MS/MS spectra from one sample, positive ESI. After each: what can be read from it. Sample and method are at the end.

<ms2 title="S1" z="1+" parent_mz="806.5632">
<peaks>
<ion moz="146.9805" abundance="0.383"/>
<ion moz="184.0723" abundance="1.000" annotation="C5H15NO4P+"/>
<ion moz="603.5320" abundance="0.129" annotation="C39H71O4+"/>
<ion moz="621.4793" abundance="0.099"/>
<ion moz="623.5006" abundance="0.081"/>
<ion moz="625.5145" abundance="0.161"/>
<ion moz="780.5450" abundance="0.093"/>
<ion moz="782.5632" abundance="0.092"/>
<ion moz="804.5472" abundance="0.227"/>
<ion moz="806.5637" abundance="0.453" annotation="C46H81NO8P+ (precursor)"/>
</peaks>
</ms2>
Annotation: Ion C46H81NO8P+, likely [M+H]+ of C46H80NO8P; structure open. Likely class: Glycerophospholipids. Estimated probability 0.87. tR 17.2 min. Collision energy 20.

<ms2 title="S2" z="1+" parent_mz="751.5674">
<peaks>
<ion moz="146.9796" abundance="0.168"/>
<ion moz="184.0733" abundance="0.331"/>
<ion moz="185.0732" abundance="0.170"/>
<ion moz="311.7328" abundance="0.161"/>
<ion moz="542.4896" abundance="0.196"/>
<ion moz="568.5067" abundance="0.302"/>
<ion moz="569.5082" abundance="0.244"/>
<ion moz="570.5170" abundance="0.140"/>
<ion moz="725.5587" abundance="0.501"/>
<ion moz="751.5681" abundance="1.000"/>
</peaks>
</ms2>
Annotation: The ion is C41H81N2NaO6P+. Another ion of the same compound would help confirm this. tR 17.2 min. Collision energy 20.

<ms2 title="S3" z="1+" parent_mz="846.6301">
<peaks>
<ion moz="146.9805" abundance="0.108"/>
<ion moz="181.0258" abundance="0.134" annotation="C5H10O5P+"/>
<ion moz="184.0725" abundance="0.990" annotation="C5H15NO4P+"/>
<ion moz="598.4827" abundance="0.181" annotation="C38H64NO4+"/>
<ion moz="661.4776" abundance="0.115"/>
<ion moz="663.4936" abundance="0.124" annotation="C39H70NO5P+•"/>
<ion moz="780.5482" abundance="0.247"/>
<ion moz="844.5370" abundance="0.168"/>
<ion moz="844.6148" abundance="0.166"/>
<ion moz="846.6340" abundance="1.000" annotation="C50H89NO7P+ (precursor)"/>
</peaks>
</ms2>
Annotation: A weak lead: PC O-42:7, C50H88NO7P, [M+H]+. A better scan would help confirm this. Estimated probability 0.69. tR 17.2 min. Collision energy 20.

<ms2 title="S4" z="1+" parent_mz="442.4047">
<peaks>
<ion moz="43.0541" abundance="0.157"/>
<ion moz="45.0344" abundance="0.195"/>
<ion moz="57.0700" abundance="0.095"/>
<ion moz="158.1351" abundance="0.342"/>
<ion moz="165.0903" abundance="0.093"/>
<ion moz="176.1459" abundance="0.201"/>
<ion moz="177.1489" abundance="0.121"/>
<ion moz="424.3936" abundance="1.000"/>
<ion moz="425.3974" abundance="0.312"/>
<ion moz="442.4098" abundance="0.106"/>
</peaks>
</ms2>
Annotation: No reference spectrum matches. No confident formula. Losses from the precursor: H2O to 424.3936. Small ions: 57.0700 C4H9+, 43.0541 C3H7+. tR 17.2 min. Collision energy 20.

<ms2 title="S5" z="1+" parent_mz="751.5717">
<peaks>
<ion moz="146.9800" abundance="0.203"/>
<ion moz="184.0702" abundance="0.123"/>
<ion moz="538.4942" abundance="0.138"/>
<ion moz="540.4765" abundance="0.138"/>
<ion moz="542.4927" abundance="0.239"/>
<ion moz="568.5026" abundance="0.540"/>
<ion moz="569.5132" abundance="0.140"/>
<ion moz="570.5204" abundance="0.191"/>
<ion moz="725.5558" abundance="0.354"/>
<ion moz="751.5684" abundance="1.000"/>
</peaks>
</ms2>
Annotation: Tentative composition C41H81N2NaO6P+. Another ion of the same compound would help confirm this. tR 17.2 min. Collision energy 20.

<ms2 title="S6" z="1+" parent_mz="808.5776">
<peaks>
<ion moz="86.0960" abundance="0.055" annotation="C5H12N+"/>
<ion moz="146.9809" abundance="0.231" annotation="C2H5NaO4P+"/>
<ion moz="184.0724" abundance="1.000"/>
<ion moz="603.5340" abundance="0.057" annotation="C39H71O4+"/>
<ion moz="623.4980" abundance="0.091"/>
<ion moz="625.5105" abundance="0.087"/>
<ion moz="626.5798" abundance="0.092" annotation="C40H77NNaO2+"/>
<ion moz="780.5469" abundance="0.050" annotation="C42H80NNaO8P+"/>
<ion moz="806.5616" abundance="0.249"/>
<ion moz="808.5767" abundance="0.332" annotation="C44H84NNaO8P+ (precursor)"/>
</peaks>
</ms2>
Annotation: Tentative composition C44H84NNaO8P+. Likely class: Glycerophospholipids. Another ion of the same compound would help confirm this. Estimated probability 0.87. tR 17.2 min. Collision energy 20.

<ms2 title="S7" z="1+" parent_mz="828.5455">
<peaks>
<ion moz="125.0014" abundance="0.176"/>
<ion moz="146.9814" abundance="0.738" annotation="C2H5NaO4P+"/>
<ion moz="184.0739" abundance="1.000"/>
<ion moz="453.2408" abundance="0.115" annotation="C31H33O3+"/>
<ion moz="645.4854" abundance="0.253"/>
<ion moz="646.4855" abundance="0.216"/>
<ion moz="780.5540" abundance="0.194"/>
<ion moz="821.3458" abundance="0.194"/>
<ion moz="826.6495" abundance="0.106"/>
<ion moz="828.5457" abundance="0.478" annotation="C46H80NNaO8P+ (precursor)"/>
</peaks>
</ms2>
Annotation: The ion is C46H80NNaO8P+. Likely class: Glycerophospholipids. Another ion of the same compound would help confirm this. Estimated probability 0.91. tR 17.2 min. Collision energy 20.

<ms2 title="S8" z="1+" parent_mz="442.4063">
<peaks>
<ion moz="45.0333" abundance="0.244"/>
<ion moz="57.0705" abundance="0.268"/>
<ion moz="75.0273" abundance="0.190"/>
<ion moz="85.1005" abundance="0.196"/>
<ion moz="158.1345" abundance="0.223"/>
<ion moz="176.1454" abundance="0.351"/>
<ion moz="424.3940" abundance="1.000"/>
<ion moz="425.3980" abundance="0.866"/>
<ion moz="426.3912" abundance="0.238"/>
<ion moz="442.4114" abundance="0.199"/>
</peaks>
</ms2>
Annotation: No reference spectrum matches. No confident formula. Small ions: 85.1005 C6H13+, 45.0333 C2H5O+. tR 17.2 min. Collision energy 20.

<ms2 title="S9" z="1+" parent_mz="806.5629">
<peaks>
<ion moz="86.0976" abundance="0.077"/>
<ion moz="146.9808" abundance="0.332"/>
<ion moz="184.0724" abundance="1.000" annotation="C5H15NO4P+"/>
<ion moz="621.4829" abundance="0.099"/>
<ion moz="623.4924" abundance="0.074"/>
<ion moz="625.5117" abundance="0.102"/>
<ion moz="780.5495" abundance="0.076" annotation="C44H79NO8P+"/>
<ion moz="781.5504" abundance="0.092"/>
<ion moz="804.5452" abundance="0.266"/>
<ion moz="806.5631" abundance="0.597" annotation="C46H81NO8P+ (precursor)"/>
</peaks>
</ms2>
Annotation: A weak lead: PC 38:6, C46H80NO8P, [M+H]+. Estimated probability 0.57. tR 17.2 min. Collision energy 20.

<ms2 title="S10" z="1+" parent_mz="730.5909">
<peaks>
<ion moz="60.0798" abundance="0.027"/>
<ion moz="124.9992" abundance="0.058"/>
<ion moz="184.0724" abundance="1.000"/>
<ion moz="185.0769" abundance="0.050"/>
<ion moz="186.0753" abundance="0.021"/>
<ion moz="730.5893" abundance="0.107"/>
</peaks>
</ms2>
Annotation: Lipid SM 36:2;O2 (C41H81N2O6P, [M+H]+); chains and positions are not fixed. What was isolated is the M+1 isotope of that ion. Estimated probability 0.93. tR 17.2 min. Collision energy 20.

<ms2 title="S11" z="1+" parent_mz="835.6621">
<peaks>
<ion moz="146.9808" abundance="0.811" annotation="C2H5NaO4P+"/>
<ion moz="184.0739" abundance="0.340"/>
<ion moz="651.5271" abundance="0.337"/>
<ion moz="652.5946" abundance="0.872"/>
<ion moz="653.5997" abundance="0.773"/>
<ion moz="655.4861" abundance="0.217"/>
<ion moz="774.5729" abundance="0.259"/>
<ion moz="776.5909" abundance="0.310" annotation="C44H84NNaO6P+"/>
<ion moz="833.5829" abundance="0.330"/>
<ion moz="835.6610" abundance="1.000" annotation="C47H93N2NaO6P+ (precursor)"/>
</peaks>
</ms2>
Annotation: Tentative composition C47H93N2NaO6P+. Estimated probability 0.64. tR 17.2 min. Collision energy 20.

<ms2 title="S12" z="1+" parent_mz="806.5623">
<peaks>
<ion moz="124.9989" abundance="0.063" annotation="C2H6O4P+"/>
<ion moz="146.9813" abundance="0.305"/>
<ion moz="184.0725" abundance="1.000" annotation="C5H15NO4P+"/>
<ion moz="185.0748" abundance="0.068"/>
<ion moz="603.5317" abundance="0.086" annotation="C39H71O4+"/>
<ion moz="623.5004" abundance="0.105"/>
<ion moz="624.5688" abundance="0.099" annotation="C42H74NO2+"/>
<ion moz="780.5474" abundance="0.120"/>
<ion moz="804.5482" abundance="0.232"/>
<ion moz="806.5624" abundance="0.459" annotation="C46H81NO8P+ (precursor)"/>
</peaks>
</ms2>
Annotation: Ion C46H81NO8P+, likely [M+H]+ of C46H80NO8P; structure open. Likely class: Glycerophospholipids. A better scan would help confirm this. Estimated probability 0.88. tR 17.2 min. Collision energy 20.

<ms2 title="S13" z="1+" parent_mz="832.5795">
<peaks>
<ion moz="86.0955" abundance="0.316" annotation="C5H12N+"/>
<ion moz="146.9809" abundance="0.933"/>
<ion moz="184.0720" abundance="0.921" annotation="C5H15NO4P+"/>
<ion moz="649.5065" abundance="0.517"/>
<ion moz="650.5150" abundance="0.304"/>
<ion moz="650.5798" abundance="0.322"/>
<ion moz="651.5245" abundance="0.401"/>
<ion moz="652.5990" abundance="1.000" annotation="C44H78NO2+"/>
<ion moz="830.5644" abundance="0.438"/>
<ion moz="832.5803" abundance="0.878" annotation="C48H83NO8P+ (precursor)"/>
</peaks>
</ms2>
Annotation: A weak lead: PC 40:7, C48H82NO8P, [M+H]+. A better scan would help confirm this. Estimated probability 0.69. tR 17.2 min. Collision energy 20.

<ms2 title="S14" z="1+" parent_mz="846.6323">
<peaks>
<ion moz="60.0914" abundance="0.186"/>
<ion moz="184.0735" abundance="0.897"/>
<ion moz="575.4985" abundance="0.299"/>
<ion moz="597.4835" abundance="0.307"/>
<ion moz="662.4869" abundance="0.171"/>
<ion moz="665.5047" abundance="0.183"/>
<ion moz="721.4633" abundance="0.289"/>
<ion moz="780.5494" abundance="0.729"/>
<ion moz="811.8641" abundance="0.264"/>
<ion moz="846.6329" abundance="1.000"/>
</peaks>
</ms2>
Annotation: Tentative composition C50H89NO7P+. A better scan would help confirm this. tR 17.2 min. Collision energy 20.

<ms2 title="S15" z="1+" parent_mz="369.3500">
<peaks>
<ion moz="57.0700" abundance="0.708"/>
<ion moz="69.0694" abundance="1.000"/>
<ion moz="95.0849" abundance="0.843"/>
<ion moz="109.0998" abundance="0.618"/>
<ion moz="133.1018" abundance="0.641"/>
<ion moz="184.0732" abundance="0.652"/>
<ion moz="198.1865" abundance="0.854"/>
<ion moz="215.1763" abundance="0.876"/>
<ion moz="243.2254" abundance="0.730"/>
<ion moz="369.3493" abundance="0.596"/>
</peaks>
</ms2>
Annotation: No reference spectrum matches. No confident formula. Small ions: 95.0849 C7H11+, 69.0694 C5H9+, 57.0700 C4H9+. tR 17.2 min. Collision energy 20.

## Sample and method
Sample origin: Homo sapiens
MS platform: Bruker TIMS tof MS
Study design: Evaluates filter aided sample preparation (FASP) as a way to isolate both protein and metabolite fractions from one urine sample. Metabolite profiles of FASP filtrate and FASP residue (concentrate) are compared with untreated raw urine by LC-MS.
Sample: material: urine; extract: FASP residue (concentrate); chromatography: Reversed phase; Bruker Intensity Solo 1.8 C18-2 (2.1 × 100 mm 1.8 μm 90 Å)
Study: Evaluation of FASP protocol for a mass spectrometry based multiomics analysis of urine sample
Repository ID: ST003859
